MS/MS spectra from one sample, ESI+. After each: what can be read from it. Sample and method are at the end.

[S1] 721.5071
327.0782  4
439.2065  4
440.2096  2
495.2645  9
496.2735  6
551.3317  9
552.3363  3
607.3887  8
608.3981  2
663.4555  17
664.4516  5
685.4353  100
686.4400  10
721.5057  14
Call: Tentative composition C44H70N2O4P+. Another ion of the same compound would help confirm this. Much of the strong signal is not assigned to this ion. Retention 10.3 min.

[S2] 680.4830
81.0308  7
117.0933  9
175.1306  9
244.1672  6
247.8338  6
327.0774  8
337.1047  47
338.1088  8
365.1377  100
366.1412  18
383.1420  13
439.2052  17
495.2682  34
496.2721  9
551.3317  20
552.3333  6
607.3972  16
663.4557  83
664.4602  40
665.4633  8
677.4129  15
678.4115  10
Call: Tentative composition C42H67NO4P+. Retention 10.3 min.

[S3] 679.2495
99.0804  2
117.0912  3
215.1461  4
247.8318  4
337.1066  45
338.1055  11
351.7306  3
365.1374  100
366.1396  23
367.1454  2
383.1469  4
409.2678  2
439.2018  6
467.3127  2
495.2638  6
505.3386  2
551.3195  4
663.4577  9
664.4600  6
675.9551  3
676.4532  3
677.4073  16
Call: Tentative formulas, best first: C27H43N4O14S+ (score 0.13, explains 65%). Retention 10.4 min.

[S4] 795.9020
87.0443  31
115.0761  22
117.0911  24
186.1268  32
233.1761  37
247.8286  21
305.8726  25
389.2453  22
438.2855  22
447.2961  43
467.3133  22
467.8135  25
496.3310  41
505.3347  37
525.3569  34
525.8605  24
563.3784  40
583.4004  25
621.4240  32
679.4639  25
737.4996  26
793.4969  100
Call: Small ions: 117.0911 C6H13O2+, 87.0443 C4H7O2+. Retention 10.4 min.

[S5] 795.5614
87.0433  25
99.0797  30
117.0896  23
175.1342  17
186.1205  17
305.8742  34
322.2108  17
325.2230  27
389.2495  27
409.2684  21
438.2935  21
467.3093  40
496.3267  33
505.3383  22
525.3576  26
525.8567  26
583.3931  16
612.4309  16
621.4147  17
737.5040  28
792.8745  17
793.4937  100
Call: Unknown. Retention 10.4 min.

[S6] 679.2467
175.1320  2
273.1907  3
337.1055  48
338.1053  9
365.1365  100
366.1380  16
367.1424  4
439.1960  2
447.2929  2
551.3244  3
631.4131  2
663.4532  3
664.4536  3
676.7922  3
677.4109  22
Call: Tentative composition C35H35N8O5S+. A better scan would help confirm this. Estimated probability 0.72. Retention 10.4 min.
Fragment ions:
- 338.1053 = C16H20NO5S+
Possible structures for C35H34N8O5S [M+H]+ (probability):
- [C-]#[N+]C(=Cc1cc2c(s1)-c1ccc(N(C)CCOC(=O)NCc3ccc(COc4nc(N)nc5nc[nH]c45)cc3)cc1C2(C)C)C(=O)OC 0.13
- COC(=O)C(C#N)=Cc1cc2c(s1)-c1ccc(N(C)CCOC(=O)NCc3ccc(COc4nc(N)nc5nc[nH]c45)cc3)cc1C2(C)C 0.08
- none of these 0.79

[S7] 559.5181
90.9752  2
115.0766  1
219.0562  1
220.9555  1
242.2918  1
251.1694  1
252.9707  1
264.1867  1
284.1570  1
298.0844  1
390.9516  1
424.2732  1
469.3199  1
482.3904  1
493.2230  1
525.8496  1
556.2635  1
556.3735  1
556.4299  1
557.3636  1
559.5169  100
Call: Ion formula C34H68N2NaO2+; adduct and structure open. Another ion of the same compound would help confirm this. Retention 10.4 min.

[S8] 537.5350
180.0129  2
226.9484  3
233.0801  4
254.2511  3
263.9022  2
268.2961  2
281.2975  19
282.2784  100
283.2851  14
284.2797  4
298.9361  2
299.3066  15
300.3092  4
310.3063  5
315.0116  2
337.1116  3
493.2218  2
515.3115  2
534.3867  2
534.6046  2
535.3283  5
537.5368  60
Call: [M+H]+ of C34H68N2O2; a weak lead is N-[2-(hexadecanoylamino)ethyl]hexadecanamide, CCCCCCCCCCCCCCCC(=O)NCCNC(=O)CCCCCCCCCCCCCCC or something close to it. A better scan would help confirm this. Estimated probability 0.70. Retention 10.4 min.
Fragment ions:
- 282.2784 = C18H36NO+
- 299.3066 = C18H39N2O+
- 537.5368 = C34H69N2O2+ (precursor)
Possible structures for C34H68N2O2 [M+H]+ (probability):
- N-[2-(hexadecanoylamino)ethyl]hexadecanamide, CCCCCCCCCCCCCCCC(=O)NCCNC(=O)CCCCCCCCCCCCCCC 0.70
- none of these 0.30

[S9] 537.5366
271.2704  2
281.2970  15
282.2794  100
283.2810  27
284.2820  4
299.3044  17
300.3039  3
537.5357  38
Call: [M+H]+ of C34H68N2O2; a weak lead is N-[2-(hexadecanoylamino)ethyl]hexadecanamide, CCCCCCCCCCCCCCCC(=O)NCCNC(=O)CCCCCCCCCCCCCCC or something close to it. A better scan would help confirm this. Estimated probability 0.70. Retention 10.4 min.
Fragment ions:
- 282.2794 = C18H36NO+
- 537.5357 = C34H69N2O2+ (precursor)
Possible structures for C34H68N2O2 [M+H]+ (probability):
- N-[2-(hexadecanoylamino)ethyl]hexadecanamide, CCCCCCCCCCCCCCCC(=O)NCCNC(=O)CCCCCCCCCCCCCCC 0.70
- none of these 0.30

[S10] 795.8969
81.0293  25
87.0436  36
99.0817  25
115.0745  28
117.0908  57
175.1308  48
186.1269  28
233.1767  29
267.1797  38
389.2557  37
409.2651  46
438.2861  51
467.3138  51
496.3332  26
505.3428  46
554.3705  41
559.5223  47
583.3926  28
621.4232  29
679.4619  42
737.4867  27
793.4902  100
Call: Small ions: 117.0908 C6H13O2+, 87.0436 C4H7O2+. Retention 10.5 min.

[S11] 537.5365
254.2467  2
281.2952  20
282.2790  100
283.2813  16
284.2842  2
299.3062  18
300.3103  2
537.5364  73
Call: [M+H]+ of C34H68N2O2; a weak lead is N-[2-(hexadecanoylamino)ethyl]hexadecanamide, CCCCCCCCCCCCCCCC(=O)NCCNC(=O)CCCCCCCCCCCCCCC or something close to it. Likely class: Fatty Acyls. Estimated probability 0.68. Retention 10.5 min.
Fragment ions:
- 281.2952 = C18H37N2+
- 282.2790 = C18H36NO+
- 299.3062 = C18H39N2O+
- 537.5364 = C34H69N2O2+ (precursor)
Possible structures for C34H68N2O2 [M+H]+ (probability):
- N-[2-(hexadecanoylamino)ethyl]hexadecanamide, CCCCCCCCCCCCCCCC(=O)NCCNC(=O)CCCCCCCCCCCCCCC 0.68
- none of these 0.32

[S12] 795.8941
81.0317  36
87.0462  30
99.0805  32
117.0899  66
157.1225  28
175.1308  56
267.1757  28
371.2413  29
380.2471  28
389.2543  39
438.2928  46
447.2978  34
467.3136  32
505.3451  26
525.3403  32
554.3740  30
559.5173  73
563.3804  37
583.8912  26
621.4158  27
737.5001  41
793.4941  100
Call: Small ions: 157.1225 C9H17O2+, 99.0805 C6H11O+. Retention 10.5 min.

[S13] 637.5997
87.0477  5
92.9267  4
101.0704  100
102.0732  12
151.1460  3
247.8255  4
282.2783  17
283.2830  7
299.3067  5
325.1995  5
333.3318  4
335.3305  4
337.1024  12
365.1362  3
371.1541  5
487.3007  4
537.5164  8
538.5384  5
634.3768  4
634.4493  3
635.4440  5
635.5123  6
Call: Reads as inorganic or metal-containing ion. A better scan would help confirm this. Estimated probability 0.78. Retention 10.5 min.

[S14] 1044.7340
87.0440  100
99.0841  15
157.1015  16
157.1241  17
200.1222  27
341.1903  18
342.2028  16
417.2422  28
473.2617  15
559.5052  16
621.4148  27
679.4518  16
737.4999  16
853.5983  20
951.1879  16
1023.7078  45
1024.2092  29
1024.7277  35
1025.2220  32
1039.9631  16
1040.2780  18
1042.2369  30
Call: Precursor loses HF to 1024.7277. Small ions: 157.1015 C12H13+, 87.0440 C4H7O2+. Retention 10.5 min.

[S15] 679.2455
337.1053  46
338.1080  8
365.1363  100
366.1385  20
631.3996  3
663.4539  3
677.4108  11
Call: Tentative composition C35H35N8O5S+. A better scan would help confirm this. Estimated probability 0.73. Retention 10.5 min.
Possible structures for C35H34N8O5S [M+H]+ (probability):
- [C-]#[N+]C(=Cc1cc2c(s1)-c1ccc(N(C)CCOC(=O)NCc3ccc(COc4nc(N)nc5nc[nH]c45)cc3)cc1C2(C)C)C(=O)OC 0.13
- COC(=O)C(C#N)=Cc1cc2c(s1)-c1ccc(N(C)CCOC(=O)NCc3ccc(COc4nc(N)nc5nc[nH]c45)cc3)cc1C2(C)C 0.06
- none of these 0.81

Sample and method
Sample origin: Homo sapiens
Instrument: maXis
Study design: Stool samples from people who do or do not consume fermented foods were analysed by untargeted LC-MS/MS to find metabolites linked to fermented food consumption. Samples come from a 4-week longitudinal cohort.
This injection: material: feces
Study: Danone fermentation study
